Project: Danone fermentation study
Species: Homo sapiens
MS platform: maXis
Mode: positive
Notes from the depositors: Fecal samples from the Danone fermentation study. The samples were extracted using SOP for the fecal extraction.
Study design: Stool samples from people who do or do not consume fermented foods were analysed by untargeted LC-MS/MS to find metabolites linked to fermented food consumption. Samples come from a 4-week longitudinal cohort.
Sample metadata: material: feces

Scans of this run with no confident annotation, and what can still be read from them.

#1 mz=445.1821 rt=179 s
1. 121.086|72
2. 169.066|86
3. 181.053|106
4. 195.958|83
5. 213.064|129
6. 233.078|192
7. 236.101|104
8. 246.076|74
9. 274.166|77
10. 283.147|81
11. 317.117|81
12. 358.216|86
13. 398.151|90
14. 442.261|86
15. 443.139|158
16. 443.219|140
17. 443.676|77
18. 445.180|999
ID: Ion formula probably C22H30NaO8+. This scan alone may not settle the call.

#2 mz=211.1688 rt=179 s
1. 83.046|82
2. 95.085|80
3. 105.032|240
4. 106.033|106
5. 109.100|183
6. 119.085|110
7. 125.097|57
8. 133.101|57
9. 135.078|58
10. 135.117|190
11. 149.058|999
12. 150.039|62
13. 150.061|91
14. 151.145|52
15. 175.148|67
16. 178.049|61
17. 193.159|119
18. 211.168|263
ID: Composition C13H23O2+; not identified further. This scan alone may not settle the call. Some main peaks are unassigned, so the spectrum may be mixed.

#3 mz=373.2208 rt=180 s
1. 85.064|37
2. 89.059|62 C4H9O2+
3. 95.088|37
4. 109.099|95
5. 110.103|46
6. 119.085|58 C9H11+
7. 135.115|143
8. 137.096|42 C9H13O+
9. 144.074|50
10. 149.055|56
11. 166.090|39
12. 175.149|90
13. 177.112|37
14. 193.159|242 C13H21O+ loss of C6H12O6
15. 194.166|37
16. 211.168|999 C13H23O2+ loss of C6H10O5
17. 212.169|98
18. 263.082|40
ID: [M+H]+ of C19H32O7; a weak lead is CC1=C(CCC(C)OC2OC(CO)C(O)C(O)C2O)C(C)(C)CC(=O)C1 or something close to it. Class: Fatty Acyls. (p = 0.53).
Chance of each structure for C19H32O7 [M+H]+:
  CC1=C(CCC(C)OC2OC(CO)C(O)C(O)C2O)C(C)(C)CC(=O)C1: 0.53
  something else: 0.47

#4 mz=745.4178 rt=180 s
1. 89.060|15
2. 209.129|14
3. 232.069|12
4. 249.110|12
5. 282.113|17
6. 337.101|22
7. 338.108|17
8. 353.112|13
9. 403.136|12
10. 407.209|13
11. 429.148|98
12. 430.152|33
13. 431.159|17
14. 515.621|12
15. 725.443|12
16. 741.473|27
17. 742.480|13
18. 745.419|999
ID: Ion formula probably C32H66NaO17+. Another ion of the same compound would help confirm this.

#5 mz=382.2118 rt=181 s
1. 89.056|37
2. 125.096|31
3. 133.086|61
4. 144.076|37
5. 166.084|53
6. 168.068|37
7. 181.084|40 C10H13O3+
8. 184.099|49
9. 198.119|35
10. 199.121|115 C13H15N2+ loss of C9H13NO3
11. 211.122|35
12. 248.140|78
13. 257.126|125
14. 258.136|999 C15H18N2O2+•
15. 259.141|107
16. 373.211|49
17. 380.183|41
18. 382.212|928 C22H28N3O3+ (precursor)
ID: Ion C22H28N3O3+, likely [M+H]+ of C22H27N3O3; structure open. This scan alone may not settle the call. (p = 0.73)

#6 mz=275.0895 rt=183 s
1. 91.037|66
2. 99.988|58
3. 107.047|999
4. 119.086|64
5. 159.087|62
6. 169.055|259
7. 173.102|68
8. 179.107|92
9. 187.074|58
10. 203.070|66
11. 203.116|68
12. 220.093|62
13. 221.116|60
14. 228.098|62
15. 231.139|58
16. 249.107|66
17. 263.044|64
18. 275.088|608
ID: Ion formula probably C15H15O5+. This scan alone may not settle the call. Some main peaks are unassigned, so the spectrum may be mixed.

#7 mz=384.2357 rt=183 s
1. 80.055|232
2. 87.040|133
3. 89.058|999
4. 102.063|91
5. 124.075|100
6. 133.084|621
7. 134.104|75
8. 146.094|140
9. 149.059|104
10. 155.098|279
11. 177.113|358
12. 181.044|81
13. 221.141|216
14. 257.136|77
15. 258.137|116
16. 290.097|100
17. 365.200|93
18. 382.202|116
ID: Ion formula probably C20H34NO6+. This scan alone may not settle the call. Some main peaks are unassigned, so the spectrum may be mixed.

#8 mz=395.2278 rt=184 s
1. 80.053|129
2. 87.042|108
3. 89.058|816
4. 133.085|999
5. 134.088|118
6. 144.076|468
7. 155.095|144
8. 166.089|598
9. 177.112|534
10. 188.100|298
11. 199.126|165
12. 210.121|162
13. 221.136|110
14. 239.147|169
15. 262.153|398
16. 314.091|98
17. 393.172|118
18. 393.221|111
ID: Small ions: 144.076 C5H10N3O2+.

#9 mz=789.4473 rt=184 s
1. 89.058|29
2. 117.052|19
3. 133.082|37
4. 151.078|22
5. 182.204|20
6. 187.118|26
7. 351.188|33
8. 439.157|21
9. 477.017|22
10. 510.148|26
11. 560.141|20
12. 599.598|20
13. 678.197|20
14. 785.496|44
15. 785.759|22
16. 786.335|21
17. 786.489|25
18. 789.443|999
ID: Ion formula probably C34H70NaO18+. Another ion of the same compound would help confirm this.

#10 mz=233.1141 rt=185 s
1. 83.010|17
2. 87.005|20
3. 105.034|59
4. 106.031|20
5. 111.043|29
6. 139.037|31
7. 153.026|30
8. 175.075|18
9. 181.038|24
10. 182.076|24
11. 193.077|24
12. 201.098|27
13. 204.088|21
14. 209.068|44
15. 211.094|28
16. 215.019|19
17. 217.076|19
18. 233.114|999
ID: Ion formula probably C12H18NaO3+. This scan alone may not settle the call.

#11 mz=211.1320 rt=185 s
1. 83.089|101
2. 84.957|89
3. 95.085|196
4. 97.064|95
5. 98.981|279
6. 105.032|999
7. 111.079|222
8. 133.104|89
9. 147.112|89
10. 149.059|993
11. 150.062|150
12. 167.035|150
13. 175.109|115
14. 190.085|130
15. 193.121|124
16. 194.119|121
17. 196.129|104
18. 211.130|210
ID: Ion formula probably C12H19O3+. Some main peaks are unassigned, so the spectrum may be mixed.

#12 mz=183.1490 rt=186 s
1. 85.061|42
2. 91.053|22
3. 95.084|41
4. 115.981|35
5. 123.079|21
6. 131.974|29
7. 141.956|69
8. 143.081|24
9. 152.020|22
10. 156.138|999 C9H18NO+ loss of HCN
11. 157.142|52
12. 159.966|145
13. 160.989|28
14. 161.099|46
15. 165.092|61
16. 169.057|24
17. 177.977|72
18. 183.147|594 C10H19N2O+ (precursor)
ID: Ion C10H19N2O+, likely [M+H]+ of C10H18N2O; structure open. This scan alone may not settle the call. (p = 0.86)

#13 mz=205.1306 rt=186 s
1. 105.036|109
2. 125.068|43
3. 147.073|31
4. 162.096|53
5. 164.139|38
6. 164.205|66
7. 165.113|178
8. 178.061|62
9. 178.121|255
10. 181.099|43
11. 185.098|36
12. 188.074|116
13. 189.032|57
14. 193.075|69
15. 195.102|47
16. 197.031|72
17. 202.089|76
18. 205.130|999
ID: Composition C10H18N2NaO+; not identified further. This scan alone may not settle the call.

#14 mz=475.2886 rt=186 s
1. 149.057|298 C7H7N3O+•
2. 193.120|112 C10H15N3O+•
3. 201.126|146 C14H17O+
4. 204.075|128 C10H10N3O2+
5. 205.092|109 C6H13N4O4+
6. 220.146|133
7. 221.136|173
8. 229.126|133
9. 229.153|999 C11H21N2O3+
10. 263.125|109
11. 265.142|215 C15H21O4+
12. 267.126|112
13. 289.090|96
14. 297.149|144 C19H21O3+ loss of C6H18N4O2
15. 339.160|175
16. 345.113|104
17. 348.083|93
18. 473.179|96
ID: Ion formula probably C25H39N4O5+. This scan alone may not settle the call. (p = 0.71)

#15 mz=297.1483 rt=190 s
1. 99.079|72 C6H11O+ loss of C13H10O2
2. 105.031|92
3. 193.122|67
4. 197.011|58
5. 197.057|72
6. 199.075|67 C13H11O2+ loss of C6H10O
7. 211.076|102
8. 223.073|90
9. 230.073|54
10. 236.083|55 C16H12O2+•
11. 237.089|202 C16H13O2+ loss of C3H8O
12. 247.081|62
13. 250.098|53 C17H14O2+•
14. 251.102|76
15. 279.135|503 C19H19O2+ loss of H2O
16. 279.205|60
17. 280.137|163
18. 297.146|999 C19H21O3+ (precursor)
ID: Ion C19H21O3+, likely [M+H]+ of C19H20O3; structure open. (p = 0.75).
Chance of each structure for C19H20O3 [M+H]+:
  Cryptotanshinone, CC1COC2=C1C(=O)C(=O)c1c2ccc2c1CCCC2(C)C: 0.11
  CC1(C)Cc2coc3c2C(C)(c2ccccc2C3=O)C1(C)O: 0.03
  acerogenin E, O=C1CCCCc2ccc(O)c(c2)-c2cc(ccc2O)CC1: 0.03
  something else: 0.83

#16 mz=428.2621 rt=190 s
1. 80.053|173
2. 87.041|66
3. 89.058|999 C4H9O2+
4. 102.063|210
5. 105.031|70
6. 117.089|104
7. 124.078|112
8. 133.086|800 C6H13O3+
9. 134.092|83
10. 142.090|71
11. 155.098|144
12. 164.108|71
13. 177.112|382 C8H17O4+
14. 199.128|145
15. 217.083|85
16. 221.137|179 C10H21O5+
17. 233.076|70
18. 239.146|85
ID: Ion formula probably C22H38NO7+. This scan alone may not settle the call. (p = 0.81)

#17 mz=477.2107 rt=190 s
1. 165.067|93
2. 199.074|145 C13H11O2+
3. 211.076|151
4. 213.090|81 C14H13O2+
5. 223.072|99
6. 233.074|122
7. 237.090|184 C16H13O2+
8. 251.107|155
9. 265.140|278
10. 267.156|170
11. 279.138|549 C19H19O2+ loss of C6H14O7
12. 280.144|70
13. 283.023|82
14. 297.147|999 C19H21O3+ loss of C6H12O6
15. 298.153|183
16. 315.155|88
17. 372.104|66
18. 373.104|139
ID: Ion C25H33O9+, likely [M+H]+ of C25H32O9; structure open. This scan alone may not settle the call. (p = 0.90)

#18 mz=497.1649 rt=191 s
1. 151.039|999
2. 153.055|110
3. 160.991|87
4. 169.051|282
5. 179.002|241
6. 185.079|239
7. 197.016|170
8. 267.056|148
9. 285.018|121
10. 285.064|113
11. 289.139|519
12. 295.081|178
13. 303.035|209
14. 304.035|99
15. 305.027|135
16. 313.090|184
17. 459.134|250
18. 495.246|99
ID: Ion C23H29O12+, likely [M+H]+ of C23H28O12; structure open.

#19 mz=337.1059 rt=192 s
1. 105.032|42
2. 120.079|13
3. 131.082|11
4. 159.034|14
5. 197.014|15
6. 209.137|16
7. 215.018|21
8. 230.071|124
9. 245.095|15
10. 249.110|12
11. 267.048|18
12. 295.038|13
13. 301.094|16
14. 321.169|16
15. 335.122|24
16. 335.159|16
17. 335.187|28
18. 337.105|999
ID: Unassigned.

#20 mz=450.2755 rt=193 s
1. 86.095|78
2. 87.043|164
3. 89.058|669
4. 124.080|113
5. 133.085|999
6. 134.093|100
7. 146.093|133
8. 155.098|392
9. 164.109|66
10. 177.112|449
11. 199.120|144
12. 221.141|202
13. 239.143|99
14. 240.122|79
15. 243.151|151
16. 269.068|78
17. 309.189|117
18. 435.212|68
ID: Small ions: 87.043 C4H7O2+, 86.095 C5H12N+.

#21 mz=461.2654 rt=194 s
1. 89.058|394
2. 133.086|229
3. 144.077|101
4. 150.060|83
5. 155.097|94
6. 177.113|160
7. 210.115|189
8. 233.077|308
9. 233.109|101
10. 249.144|133 C10H21N2O5+
11. 251.163|999 C15H23O3+
12. 257.070|81
13. 263.062|85
14. 265.174|81 C11H25N2O5+ loss of C14H12O
15. 312.743|86
16. 426.139|88
17. 435.179|79
18. 437.502|85
ID: Ion formula probably C25H37N2O6+. This scan alone may not settle the call. (p = 0.78)

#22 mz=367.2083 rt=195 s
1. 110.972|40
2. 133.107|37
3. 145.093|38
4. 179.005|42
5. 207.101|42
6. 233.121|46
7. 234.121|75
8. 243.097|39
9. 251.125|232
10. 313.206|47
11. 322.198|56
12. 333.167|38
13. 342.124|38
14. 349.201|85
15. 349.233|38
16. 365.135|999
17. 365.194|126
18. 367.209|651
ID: Ion formula probably C18H32NaO6+. This scan alone may not settle the call.

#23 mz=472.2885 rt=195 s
1. 80.054|96
2. 87.043|144 C4H7O2+
3. 89.059|705 C4H9O2+
4. 90.061|107
5. 102.068|145
6. 124.079|281
7. 131.072|133 C9H9N+•
8. 133.085|999 C6H13O3+
9. 134.080|77 C5H12NO3+
10. 155.098|351
11. 175.094|84
12. 177.111|744 C8H17O4+
13. 199.125|261
14. 221.135|208
15. 233.080|186 C13H13O4+
16. 263.086|85
17. 265.162|119 C12H25O6+
18. 345.184|98
ID: Composition C24H42NO8+; not identified further. This scan alone may not settle the call. (p = 0.91)

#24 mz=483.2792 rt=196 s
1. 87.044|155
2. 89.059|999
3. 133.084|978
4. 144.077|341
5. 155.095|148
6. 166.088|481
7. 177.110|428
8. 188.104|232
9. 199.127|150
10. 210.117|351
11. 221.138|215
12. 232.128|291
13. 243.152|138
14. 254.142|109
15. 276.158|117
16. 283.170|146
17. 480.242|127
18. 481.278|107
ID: Small ions: 89.059 C4H9O2+, 87.044 C4H7O2+. Possible markers: 89.059 (polyethylene glycol unit).

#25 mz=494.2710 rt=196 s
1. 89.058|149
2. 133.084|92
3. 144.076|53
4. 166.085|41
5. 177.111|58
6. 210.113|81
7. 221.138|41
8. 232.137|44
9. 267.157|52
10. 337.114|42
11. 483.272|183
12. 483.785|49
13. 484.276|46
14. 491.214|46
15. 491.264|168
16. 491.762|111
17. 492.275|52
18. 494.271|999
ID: Composition C24H41NNaO8+; not identified further. Another ion of the same compound would help confirm this.
